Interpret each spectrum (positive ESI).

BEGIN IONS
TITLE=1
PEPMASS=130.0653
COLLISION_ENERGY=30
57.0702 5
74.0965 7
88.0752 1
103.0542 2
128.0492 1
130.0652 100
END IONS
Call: Best ion formula, uncertain: C9H8N+. May be an in-source fragment. Retention 1.1 min.

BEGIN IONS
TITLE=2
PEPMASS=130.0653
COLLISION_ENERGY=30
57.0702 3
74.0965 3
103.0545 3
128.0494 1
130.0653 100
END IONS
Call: Composition C9H8N+; not identified further. Retention 1.0 min.

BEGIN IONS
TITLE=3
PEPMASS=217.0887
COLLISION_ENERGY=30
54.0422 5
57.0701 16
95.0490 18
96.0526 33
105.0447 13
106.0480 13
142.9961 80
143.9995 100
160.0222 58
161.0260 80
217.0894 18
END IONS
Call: Probably not a sample metabolite as such: magnesium adduct ion, MgC4H16N3O4Na+. Confidence 0.55. Retention 0.9 min.

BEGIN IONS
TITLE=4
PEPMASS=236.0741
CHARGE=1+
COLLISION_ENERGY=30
75.0727 9
141.0011 18 C6H5O2S+ (loss of C6H9N)
206.1086 9
219.0477 100 C12H11O2S+ (loss of NH3)
END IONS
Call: Best ion formula, uncertain: C12H14NO2S+. Confidence 0.89. Retention 0.9 min.

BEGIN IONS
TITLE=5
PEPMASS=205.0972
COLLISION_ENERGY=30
130.0652 60 C9H8N+ (loss of C2H5NO2)
131.0604 100 C8H7N2+ (loss of C3H6O2)
139.1314 10
145.0524 9
145.0760 5 C9H9N2+ (loss of C2H4O2)
146.0601 29 C9H8NO+ (loss of C2H5NO)
160.0757 96 C10H10NO+ (loss of CH3NO)
173.0711 21 C10H9N2O+ (loss of CH4O)
174.0789 6
205.0974 5 C11H13N2O2+ precursor
END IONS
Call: Tentatively 2-(1-methoxyindol-3-yl)acetamide, COn1cc(CC(N)=O)c2ccccc21 (C11H12N2O2, [M+H]+). Class: Indoles and derivatives. Confidence 0.53. Retention 1.1 min.
Candidates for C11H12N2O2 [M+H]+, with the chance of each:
2-(1-methoxyindol-3-yl)acetamide, COn1cc(CC(N)=O)c2ccccc21: 53%
2-(1H-indol-3-yl)-N-methoxyacetamide, CONC(=O)Cc1c[nH]c2ccccc12: 12%
none of these: 35%

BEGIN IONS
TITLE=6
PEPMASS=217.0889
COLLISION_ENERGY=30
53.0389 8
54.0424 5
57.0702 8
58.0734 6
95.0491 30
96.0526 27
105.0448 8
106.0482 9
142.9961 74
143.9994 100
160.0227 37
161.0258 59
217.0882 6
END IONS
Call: Probably not a sample metabolite as such: magnesium adduct ion, MgC4H16N3O4Na+. Confidence 0.55. Retention 0.8 min.

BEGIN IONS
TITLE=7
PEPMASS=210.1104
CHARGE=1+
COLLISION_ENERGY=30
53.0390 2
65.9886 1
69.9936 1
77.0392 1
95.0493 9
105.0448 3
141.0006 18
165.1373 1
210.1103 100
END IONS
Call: Best ion formula, uncertain: C9H17NNaO3+. This ion alone may not settle the call. Retention 0.7 min.

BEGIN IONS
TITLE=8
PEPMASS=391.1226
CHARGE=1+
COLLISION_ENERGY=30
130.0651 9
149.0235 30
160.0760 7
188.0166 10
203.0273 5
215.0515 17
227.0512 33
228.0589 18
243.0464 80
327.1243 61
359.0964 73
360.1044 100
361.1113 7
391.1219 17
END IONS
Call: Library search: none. Formula candidates: C21H19N4O2S+ 0.41. Neutral losses: CH4O to 359.0964. Small ions: 130.0651 C9H8N+. Retention 1.0 min.

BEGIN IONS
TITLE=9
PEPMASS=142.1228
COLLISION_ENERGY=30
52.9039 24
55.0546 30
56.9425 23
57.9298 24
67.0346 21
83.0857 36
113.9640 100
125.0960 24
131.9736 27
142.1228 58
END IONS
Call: Best ion formula, uncertain: C8H16NO+. May be an in-source fragment. Some main peaks are unassigned, so the spectrum may be mixed. Retention 0.8 min.

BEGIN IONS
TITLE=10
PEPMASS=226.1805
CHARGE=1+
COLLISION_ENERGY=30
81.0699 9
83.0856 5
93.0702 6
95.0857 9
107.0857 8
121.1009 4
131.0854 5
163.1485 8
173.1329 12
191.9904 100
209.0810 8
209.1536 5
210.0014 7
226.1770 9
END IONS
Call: Composition C13H24NO2+; not identified further. This scan alone may not settle the call. Some main peaks are unassigned, so the spectrum may be mixed. The spectrum may be mixed. Retention 1.0 min.

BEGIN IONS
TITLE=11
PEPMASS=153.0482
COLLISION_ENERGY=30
55.0548 6 C4H7+ (loss of C3H2N2S)
67.0545 6 C5H7+ (loss of C2H2N2S)
70.9847 5
76.0973 5
79.0544 36 C6H7+ (loss of CH2N2S)
81.0701 8 C6H9+ (loss of CN2S)
93.0700 5 C7H9+ (loss of N2S)
94.0652 83 C6H8N+ (loss of CHNS)
107.0856 45
111.0810 7
125.0962 54
135.0807 23
136.0217 72 C7H6NS+ (loss of NH3)
153.0481 100 C7H9N2S+ precursor
END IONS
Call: Tentatively 1-Phenyl-2-thiourea, NC(=S)Nc1ccccc1 (C7H8N2S, [M+H]+). Class: Benzene and substituted derivatives. Confidence 0.69. Retention 0.8 min.
Candidates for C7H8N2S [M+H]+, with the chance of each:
1-Phenyl-2-thiourea, NC(=S)Nc1ccccc1: 69%
none of these: 31%

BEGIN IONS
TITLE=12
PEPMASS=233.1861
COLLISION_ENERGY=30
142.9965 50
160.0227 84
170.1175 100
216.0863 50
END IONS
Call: Best ion formula, uncertain: C11H25N2O3+. Some main peaks are unassigned, so the spectrum may be mixed. The spectrum may be mixed. Retention 0.8 min.

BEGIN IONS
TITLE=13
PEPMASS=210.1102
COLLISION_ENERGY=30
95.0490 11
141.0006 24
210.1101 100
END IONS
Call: Composition C9H17NNaO3+; not identified further. This ion alone may not settle the call. Retention 0.8 min.

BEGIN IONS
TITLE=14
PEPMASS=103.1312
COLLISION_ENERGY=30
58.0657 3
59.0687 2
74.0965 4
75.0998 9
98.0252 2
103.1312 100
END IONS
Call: Composition C6H16N+; not identified further. What was isolated is the M+1 isotope of that ion. Retention 0.8 min.

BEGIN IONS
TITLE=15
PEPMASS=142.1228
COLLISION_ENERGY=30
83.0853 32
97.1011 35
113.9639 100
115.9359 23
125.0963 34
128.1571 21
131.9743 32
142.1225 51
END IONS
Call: Composition C8H16NO+; not identified further. May be an in-source fragment. Some main peaks are unassigned, so the spectrum may be mixed. Retention 0.8 min.

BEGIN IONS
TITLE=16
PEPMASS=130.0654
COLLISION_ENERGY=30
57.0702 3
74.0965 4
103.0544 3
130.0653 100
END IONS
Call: Composition C9H8N+; not identified further. May be an in-source fragment. Retention 1.2 min.

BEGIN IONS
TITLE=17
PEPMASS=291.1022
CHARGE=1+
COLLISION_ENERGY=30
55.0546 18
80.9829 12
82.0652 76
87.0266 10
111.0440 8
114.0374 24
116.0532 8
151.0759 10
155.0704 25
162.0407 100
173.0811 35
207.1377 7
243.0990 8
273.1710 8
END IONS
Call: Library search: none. No confident formula. Small ions: 173.0811 C8H13O4+, 155.0704 C8H11O3+, 151.0759 C9H11O2+, 111.0440 C6H7O2+, 82.0652 C5H8N+, 55.0546 C4H7+. Retention 1.0 min.

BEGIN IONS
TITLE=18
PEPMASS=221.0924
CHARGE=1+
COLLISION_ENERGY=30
145.0524 14 C9H7NO+•
146.0602 100 C9H8NO+ (loss of C2H5NO2)
147.0554 29 C8H7N2O+ (loss of C3H6O2)
160.0758 7 C10H10NO+ (loss of CH3NO2)
176.0708 26 C10H10NO2+ (loss of CH3NO)
END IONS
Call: Tentatively 2-(1-methoxy-2-oxo-3H-indol-3-yl)acetamide, CON1C(=O)C(CC(N)=O)c2ccccc21 (C11H12N2O3, [M+H]+). Confidence 0.56. Retention 1.2 min.
Candidates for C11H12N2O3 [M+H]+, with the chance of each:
2-(1-methoxy-2-oxo-3H-indol-3-yl)acetamide, CON1C(=O)C(CC(N)=O)c2ccccc21: 56%
none of these: 44%

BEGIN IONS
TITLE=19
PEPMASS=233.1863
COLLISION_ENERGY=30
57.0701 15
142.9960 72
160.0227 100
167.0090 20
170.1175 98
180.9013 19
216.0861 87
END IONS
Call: Best ion formula, uncertain: C11H25N2O3+. Some main peaks are unassigned, so the spectrum may be mixed. The spectrum may be mixed. Retention 0.7 min.

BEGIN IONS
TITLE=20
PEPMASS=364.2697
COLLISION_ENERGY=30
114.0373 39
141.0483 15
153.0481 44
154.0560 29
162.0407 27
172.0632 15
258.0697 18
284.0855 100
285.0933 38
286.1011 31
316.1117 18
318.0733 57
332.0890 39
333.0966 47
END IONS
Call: Composition C18H38NO6+; not identified further. This scan alone may not settle the call. Some main peaks are unassigned, so the spectrum may be mixed. The spectrum may be mixed. Retention 1.0 min.

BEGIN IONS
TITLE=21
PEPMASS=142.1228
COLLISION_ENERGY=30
55.0546 60 C4H7+ (loss of C4H9NO)
72.9373 51
83.0855 47 C6H11+ (loss of C2H5NO)
86.0779 42
93.9830 39
96.0805 71 C6H10N+ (loss of C2H6O)
100.1122 49 C6H14N+ (loss of C2H2O)
113.9639 100
124.0772 43
125.0965 68 C8H13O+ (loss of NH3)
142.1225 84 C8H16NO+ precursor
END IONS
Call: Composition C8H16NO+; not identified further. Confidence 0.91. Retention 0.7 min.
Candidates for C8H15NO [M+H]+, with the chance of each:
1-(azepan-1-yl)ethanone, CC(=O)N1CCCCCC1: 7%
1-acetyl-3-methylpiperidine, CC(=O)N1CCCC(C)C1: 4%
none of these: 89%

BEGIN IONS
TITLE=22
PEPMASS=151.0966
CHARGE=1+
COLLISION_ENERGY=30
89.0599 100 C4H9O2+ (loss of C2H6O2)
105.0697 6
123.0807 48
151.0976 7 C6H15O4+ precursor
END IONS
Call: Tentatively Triethylene glycol, OCCOCCOCCO (C6H14O4, [M+H]+). Class: Organooxygen compounds. Confidence 0.67. Retention 0.8 min.
Candidates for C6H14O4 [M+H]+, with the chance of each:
Triethylene glycol, OCCOCCOCCO: 67%
none of these: 33%

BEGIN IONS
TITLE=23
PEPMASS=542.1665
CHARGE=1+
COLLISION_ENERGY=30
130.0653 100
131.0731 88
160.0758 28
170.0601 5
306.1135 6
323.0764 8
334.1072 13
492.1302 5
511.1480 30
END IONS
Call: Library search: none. Formula candidates: C27H28NO11+ 0.90. Top candidate: [M+H]+ of C27H27NO11. If C27H28NO11+: peaks explained: 492.1302 C26H22NO9+, 334.1072 C20H16NO4+, 323.0764 C15H15O8+, 306.1135 C19H16NO3+, 170.0601 C11H8NO+, 160.0758 C10H10NO+, 130.0653 C9H8N+. Retention 1.2 min.

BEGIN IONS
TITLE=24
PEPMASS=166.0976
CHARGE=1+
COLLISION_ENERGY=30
124.0872 100 C6H10N3+ (loss of C2H2O)
125.0707 9 C6H9N2O+ (loss of C2H3N)
166.0981 41 C8H12N3O+ precursor
END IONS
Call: C8H12N3O+; most likely C8H11N3O as [M+H]+. No structure assigned. Confidence 0.89. Retention 0.8 min.

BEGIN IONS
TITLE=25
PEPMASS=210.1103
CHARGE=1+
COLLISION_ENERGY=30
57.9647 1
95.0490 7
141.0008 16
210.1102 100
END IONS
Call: Best ion formula, uncertain: C9H17NNaO3+. This ion alone may not settle the call. Retention 0.8 min.

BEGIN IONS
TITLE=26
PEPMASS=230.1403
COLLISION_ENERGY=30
58.0653 1 C3H8N+
82.0651 1 C5H8N+
84.0065 1
87.9004 1
124.0870 4 C6H10N3+
148.0871 2 C8H10N3+ (loss of C4H6N2)
149.9038 1
166.1575 1
230.1402 100 C12H16N5+ precursor
END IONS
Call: Composition C12H16N5+; not identified further. Class: Diazines. This scan alone may not settle the call. Confidence 0.92. Retention 0.8 min.

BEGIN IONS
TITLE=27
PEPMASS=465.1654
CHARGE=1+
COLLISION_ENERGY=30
130.0653 15 C9H8N+
145.0524 9
160.0758 100 C10H10NO+
172.0758 11 C11H10NO+
289.1336 6 C19H17N2O+
348.1079 5 C17H18NO7+
END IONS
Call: Best ion formula, uncertain: C25H25N2O7+. Confidence 0.66. Retention 1.2 min.

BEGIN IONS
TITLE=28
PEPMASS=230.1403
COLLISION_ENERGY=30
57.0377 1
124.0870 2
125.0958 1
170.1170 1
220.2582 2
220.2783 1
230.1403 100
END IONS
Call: Best ion formula, uncertain: C12H16N5+. This scan alone may not settle the call. Retention 0.7 min.

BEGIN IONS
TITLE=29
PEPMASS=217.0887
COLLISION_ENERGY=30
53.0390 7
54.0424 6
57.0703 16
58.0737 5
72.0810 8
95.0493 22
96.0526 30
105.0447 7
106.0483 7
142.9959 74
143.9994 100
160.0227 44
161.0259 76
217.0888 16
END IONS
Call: Probably not a sample metabolite as such: magnesium adduct ion, MgC4H16N3O4Na+. Confidence 0.55. Retention 0.8 min.

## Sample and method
Organism or sample type: Arabidopsis thaliana
Instrument: Thermo Q Exactive HF hybrid Orbitrap
Method: HILIC amide, positive mode
Material: plant tissue
Dataset: Arabidopsis Nit1 knockout metabolomics
